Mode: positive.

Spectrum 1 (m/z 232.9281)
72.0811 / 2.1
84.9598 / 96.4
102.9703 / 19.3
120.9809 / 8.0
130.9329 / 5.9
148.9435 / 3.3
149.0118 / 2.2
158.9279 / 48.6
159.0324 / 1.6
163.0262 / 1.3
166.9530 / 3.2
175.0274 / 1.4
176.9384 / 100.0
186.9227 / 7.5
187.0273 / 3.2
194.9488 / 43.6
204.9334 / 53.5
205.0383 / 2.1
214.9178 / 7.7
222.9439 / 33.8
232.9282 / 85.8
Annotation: Reads as inorganic or metal-containing ion. Retention time: 56 s.

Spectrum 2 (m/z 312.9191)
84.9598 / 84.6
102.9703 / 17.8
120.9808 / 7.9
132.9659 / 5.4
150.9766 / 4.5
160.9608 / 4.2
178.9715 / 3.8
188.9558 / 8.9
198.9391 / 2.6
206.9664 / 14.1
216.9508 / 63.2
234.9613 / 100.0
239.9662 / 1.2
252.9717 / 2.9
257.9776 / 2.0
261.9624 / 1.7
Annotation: Reads as inorganic or metal-containing ion. Retention time: 55 s.

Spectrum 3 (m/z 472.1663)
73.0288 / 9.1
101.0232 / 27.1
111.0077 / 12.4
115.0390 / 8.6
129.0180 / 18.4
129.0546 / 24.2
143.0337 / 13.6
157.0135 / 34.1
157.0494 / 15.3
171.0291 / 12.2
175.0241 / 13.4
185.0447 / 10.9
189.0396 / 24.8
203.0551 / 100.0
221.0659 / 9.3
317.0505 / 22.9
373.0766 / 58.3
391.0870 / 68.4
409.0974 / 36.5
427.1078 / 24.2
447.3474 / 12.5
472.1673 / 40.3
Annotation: Precursor loses C2H7N to 427.1078. Assigned ions: 409.0974 C15H21O13+, 391.0870 C15H19O12+, 373.0766 C15H17O11+, 203.0551 C8H11O6+. C17H30NO14+; most likely C17H26O14 as [M+NH4]+. No structure assigned. Retention time: 144 s.

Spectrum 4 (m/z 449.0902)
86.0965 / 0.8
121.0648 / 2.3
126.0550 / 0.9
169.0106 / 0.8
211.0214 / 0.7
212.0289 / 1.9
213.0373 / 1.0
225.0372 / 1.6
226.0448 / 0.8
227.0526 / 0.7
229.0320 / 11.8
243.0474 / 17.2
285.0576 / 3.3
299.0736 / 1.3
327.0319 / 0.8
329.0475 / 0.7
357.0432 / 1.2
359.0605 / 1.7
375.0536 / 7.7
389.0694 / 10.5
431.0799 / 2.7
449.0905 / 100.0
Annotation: Precursor loses H2O to 431.0799, C2H4O2 to 389.0694. Assigned ions: 389.0694 C13H18NaO12+, 243.0474 C8H12NaO7+, 229.0320 C7H10NaO7+. Tentative composition C15H22NaO14+. Retention time: 77 s.

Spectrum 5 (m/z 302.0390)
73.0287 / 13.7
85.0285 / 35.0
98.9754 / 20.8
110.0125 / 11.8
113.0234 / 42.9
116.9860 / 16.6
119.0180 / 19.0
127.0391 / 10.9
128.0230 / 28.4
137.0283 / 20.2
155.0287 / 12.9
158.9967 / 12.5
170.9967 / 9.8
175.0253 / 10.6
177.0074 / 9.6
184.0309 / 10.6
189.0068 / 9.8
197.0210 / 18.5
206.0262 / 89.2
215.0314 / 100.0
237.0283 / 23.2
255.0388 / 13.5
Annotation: By mass alone: 127.0391 C6H7O3+, 113.0234 C5H5O3+, 85.0285 C4H5O2+, 73.0287 C3H5O2+. No formula scored well. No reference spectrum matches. Retention time: 83 s.

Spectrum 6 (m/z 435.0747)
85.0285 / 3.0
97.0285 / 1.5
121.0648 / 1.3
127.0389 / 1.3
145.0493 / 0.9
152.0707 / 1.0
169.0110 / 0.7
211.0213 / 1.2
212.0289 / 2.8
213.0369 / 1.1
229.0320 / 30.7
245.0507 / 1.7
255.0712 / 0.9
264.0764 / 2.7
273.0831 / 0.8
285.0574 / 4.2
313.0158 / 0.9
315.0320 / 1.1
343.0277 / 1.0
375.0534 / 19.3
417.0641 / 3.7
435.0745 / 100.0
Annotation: Precursor loses H2O to 417.0641, C2H4O2 to 375.0534. Tentative composition C14H20NaO14+. Retention time: 79 s.

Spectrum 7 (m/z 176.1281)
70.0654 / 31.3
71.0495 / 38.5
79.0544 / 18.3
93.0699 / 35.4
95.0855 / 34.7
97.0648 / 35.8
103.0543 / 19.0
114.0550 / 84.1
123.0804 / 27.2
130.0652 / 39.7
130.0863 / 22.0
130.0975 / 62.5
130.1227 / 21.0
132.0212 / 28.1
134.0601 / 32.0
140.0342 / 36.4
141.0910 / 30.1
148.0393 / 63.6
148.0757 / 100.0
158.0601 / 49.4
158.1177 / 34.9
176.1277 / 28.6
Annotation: Precursor loses H2O to 158.1177, H2O + NH3 to 141.0910, CH2O2 to 130.1227, C2H6O to 130.0863. Tentative composition C8H18NO3+. Retention time: 69 s.

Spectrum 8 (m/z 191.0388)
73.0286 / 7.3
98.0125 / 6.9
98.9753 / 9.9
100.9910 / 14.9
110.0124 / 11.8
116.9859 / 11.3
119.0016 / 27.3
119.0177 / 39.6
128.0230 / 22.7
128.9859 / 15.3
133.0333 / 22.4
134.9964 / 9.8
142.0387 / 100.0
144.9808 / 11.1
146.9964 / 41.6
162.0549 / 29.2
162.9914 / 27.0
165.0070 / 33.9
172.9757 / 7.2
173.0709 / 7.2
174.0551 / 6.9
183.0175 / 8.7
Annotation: By mass alone: 73.0286 C3H5O2+. No formula scored well. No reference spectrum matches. Retention time: 149 s.

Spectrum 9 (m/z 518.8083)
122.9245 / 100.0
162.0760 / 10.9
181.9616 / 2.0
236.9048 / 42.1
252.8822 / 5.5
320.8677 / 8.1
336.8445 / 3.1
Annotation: Reads as inorganic or metal-containing ion. Retention time: 62 s.

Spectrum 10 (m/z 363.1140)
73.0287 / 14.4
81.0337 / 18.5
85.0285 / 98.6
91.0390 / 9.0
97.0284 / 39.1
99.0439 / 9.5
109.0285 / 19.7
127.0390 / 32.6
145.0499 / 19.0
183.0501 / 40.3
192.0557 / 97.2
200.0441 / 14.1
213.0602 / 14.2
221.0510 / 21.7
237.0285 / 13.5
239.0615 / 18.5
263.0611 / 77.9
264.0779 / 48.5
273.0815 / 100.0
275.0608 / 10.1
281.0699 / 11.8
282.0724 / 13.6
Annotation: Precursor loses C6H12O6 to 183.0501. By mass alone: 127.0390 C6H7O3+, 109.0285 C6H5O2+, 97.0284 C5H5O2+, 85.0285 C4H5O2+, 81.0337 C5H5O+. Candidate ion formulas, none certain: C14H24N2O5PS+, score 0.13. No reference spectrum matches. Retention time: 66 s.

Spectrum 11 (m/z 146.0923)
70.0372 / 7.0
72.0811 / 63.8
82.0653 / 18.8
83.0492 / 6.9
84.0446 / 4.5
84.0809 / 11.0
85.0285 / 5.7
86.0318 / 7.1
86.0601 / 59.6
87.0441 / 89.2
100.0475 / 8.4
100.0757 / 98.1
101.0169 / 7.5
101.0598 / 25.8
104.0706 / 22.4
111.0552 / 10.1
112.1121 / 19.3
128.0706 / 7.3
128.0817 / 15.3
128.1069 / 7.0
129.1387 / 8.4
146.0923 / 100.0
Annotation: Precursor loses H2O to 128.0817, H2O + NH3 to 111.0552. C5H12N3O2+; most likely C5H11N3O2 as [M+H]+. No structure assigned. Retention time: 70 s.
Structure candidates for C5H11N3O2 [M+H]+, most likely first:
  4-guanidinobutanoic acid, NC(N)=NCCCC(=O)O, p=12%
  not listed, p=88%

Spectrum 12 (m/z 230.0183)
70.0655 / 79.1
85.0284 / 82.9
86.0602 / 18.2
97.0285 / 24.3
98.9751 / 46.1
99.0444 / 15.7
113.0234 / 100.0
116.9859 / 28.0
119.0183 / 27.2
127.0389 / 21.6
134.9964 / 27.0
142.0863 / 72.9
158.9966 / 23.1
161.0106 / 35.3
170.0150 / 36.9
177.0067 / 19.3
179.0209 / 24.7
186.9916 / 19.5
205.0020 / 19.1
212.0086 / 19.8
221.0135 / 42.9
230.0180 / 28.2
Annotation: Precursor loses H2O to 212.0086. Candidate ion formulas, none certain: C6H10NNaO5P+, score 0.10. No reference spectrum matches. Retention time: 83 s.

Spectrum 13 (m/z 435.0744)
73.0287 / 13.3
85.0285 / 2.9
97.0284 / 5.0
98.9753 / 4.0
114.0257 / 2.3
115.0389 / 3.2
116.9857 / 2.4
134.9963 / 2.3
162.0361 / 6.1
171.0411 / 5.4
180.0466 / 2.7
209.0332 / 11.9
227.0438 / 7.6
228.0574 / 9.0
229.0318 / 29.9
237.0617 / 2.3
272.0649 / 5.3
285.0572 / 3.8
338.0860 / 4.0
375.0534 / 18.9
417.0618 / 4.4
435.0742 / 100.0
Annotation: Precursor loses C2H4O2 to 375.0534. Tentative composition C14H20NaO14+. A better scan would help confirm this. Retention time: 119 s.

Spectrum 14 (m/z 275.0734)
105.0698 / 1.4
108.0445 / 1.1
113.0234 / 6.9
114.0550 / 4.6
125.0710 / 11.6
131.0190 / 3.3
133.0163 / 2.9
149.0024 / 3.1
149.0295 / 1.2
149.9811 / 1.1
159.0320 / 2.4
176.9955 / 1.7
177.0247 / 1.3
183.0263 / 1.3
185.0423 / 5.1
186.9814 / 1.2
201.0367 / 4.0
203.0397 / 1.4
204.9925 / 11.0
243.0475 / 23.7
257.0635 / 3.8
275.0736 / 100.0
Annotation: Precursor loses H2O to 257.0635, CH4O to 243.0475. C9H16NaO8+; most likely C9H16O8 as [M+Na]+. No structure assigned. A better scan would help confirm this. Retention time: 146 s.

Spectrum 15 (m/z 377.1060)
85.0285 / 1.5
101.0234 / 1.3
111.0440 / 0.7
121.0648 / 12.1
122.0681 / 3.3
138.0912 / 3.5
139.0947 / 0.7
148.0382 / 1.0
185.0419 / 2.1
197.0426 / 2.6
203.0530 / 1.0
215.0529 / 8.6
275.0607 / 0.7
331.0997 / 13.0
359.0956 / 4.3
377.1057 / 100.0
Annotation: Precursor loses H2O to 359.0956, CH2O2 to 331.0997, C6H10O5 to 215.0529, C6H12O6 to 197.0426. C13H22NaO11+; most likely C13H22O11 as [M+Na]+. No structure assigned. A better scan would help confirm this. Retention time: 110 s.

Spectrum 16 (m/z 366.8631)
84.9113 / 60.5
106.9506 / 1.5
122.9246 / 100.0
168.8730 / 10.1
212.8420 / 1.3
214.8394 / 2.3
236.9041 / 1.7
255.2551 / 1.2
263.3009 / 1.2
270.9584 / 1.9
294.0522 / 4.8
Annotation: Reads as inorganic or metal-containing ion. Retention time: 62 s.

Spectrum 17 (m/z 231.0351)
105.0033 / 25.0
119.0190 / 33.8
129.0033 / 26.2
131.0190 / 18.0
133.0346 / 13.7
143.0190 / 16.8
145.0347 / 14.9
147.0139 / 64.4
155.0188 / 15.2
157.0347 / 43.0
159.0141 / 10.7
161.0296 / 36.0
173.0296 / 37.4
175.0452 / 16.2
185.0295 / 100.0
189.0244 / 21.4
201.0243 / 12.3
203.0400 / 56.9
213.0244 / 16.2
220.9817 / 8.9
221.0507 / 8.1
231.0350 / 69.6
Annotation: Precursor loses CO to 203.0400, C2H2O to 189.0244, CH2O2 to 185.0295, C2H2O3 to 157.0347. No formula scored well. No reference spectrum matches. Retention time: 52 s.

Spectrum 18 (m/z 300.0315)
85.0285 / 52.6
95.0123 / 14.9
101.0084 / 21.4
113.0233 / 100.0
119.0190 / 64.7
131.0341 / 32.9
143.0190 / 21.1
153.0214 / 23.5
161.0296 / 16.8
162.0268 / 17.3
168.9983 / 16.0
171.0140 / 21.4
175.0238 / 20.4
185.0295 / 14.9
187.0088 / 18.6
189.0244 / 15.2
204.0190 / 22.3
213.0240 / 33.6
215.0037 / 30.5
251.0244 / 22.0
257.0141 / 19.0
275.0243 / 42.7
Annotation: By mass alone: 131.0341 C5H7O4+, 113.0233 C5H5O3+, 95.0123 C5H3O2+, 85.0285 C4H5O2+. No formula scored well. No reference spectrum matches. Retention time: 83 s.

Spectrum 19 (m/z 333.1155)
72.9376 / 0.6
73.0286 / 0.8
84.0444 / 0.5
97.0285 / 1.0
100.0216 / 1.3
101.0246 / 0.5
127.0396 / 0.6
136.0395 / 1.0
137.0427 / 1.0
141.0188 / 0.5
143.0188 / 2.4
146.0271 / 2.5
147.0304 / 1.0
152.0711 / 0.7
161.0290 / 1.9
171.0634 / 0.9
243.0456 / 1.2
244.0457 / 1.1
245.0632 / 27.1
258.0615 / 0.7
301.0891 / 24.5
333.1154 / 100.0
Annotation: Precursor loses CH4O to 301.0891. Assigned ions: 301.0891 C11H18NaO8+, 245.0632 C8H14NaO7+, 143.0188 C2H7O7+. C12H22NaO9+; most likely C12H22O9 as [M+Na]+. No structure assigned. Retention time: 137 s.

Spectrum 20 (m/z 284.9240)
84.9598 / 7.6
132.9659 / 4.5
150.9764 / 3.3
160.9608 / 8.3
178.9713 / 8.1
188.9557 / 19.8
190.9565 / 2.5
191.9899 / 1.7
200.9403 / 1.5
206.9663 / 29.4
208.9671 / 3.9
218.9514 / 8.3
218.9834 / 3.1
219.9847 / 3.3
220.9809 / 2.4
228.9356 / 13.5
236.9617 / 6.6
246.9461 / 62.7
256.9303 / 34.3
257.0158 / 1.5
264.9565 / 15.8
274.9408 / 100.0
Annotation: Reads as inorganic or metal-containing ion. Retention time: 56 s.

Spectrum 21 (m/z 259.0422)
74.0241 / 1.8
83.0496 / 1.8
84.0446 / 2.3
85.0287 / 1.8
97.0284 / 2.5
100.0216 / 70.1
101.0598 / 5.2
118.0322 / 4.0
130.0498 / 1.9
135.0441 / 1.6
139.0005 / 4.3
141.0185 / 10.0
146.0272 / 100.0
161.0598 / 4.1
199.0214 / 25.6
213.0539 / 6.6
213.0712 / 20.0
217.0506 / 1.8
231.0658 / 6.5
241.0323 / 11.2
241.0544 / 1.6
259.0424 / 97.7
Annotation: Precursor loses H2O to 241.0323, C2H4O2 to 199.0214. C8H12NaO8+; most likely C8H12O8 as [M+Na]+. No structure assigned. Much of the strong signal is not assigned to this ion. Retention time: 131 s.

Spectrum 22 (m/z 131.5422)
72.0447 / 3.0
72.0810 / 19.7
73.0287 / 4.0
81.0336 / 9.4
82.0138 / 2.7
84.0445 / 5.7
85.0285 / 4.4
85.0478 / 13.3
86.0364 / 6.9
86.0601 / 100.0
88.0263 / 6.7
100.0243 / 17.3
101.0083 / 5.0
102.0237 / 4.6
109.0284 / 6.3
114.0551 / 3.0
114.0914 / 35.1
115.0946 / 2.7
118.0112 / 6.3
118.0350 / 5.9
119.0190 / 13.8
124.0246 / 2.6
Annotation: No formula scored well. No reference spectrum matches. Retention time: 65 s.

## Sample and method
Species: Solanum lycopersicum
Instrument: Q Exactive
Preparation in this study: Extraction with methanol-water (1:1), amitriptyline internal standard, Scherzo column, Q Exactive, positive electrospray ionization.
Run details: method: Scherzo column, positive ESI, Q Exactive; material: Seedling; time: 2 days post planting; extract: methanol-water (1:1)
Project: Tomato Endophyte Positive Mode
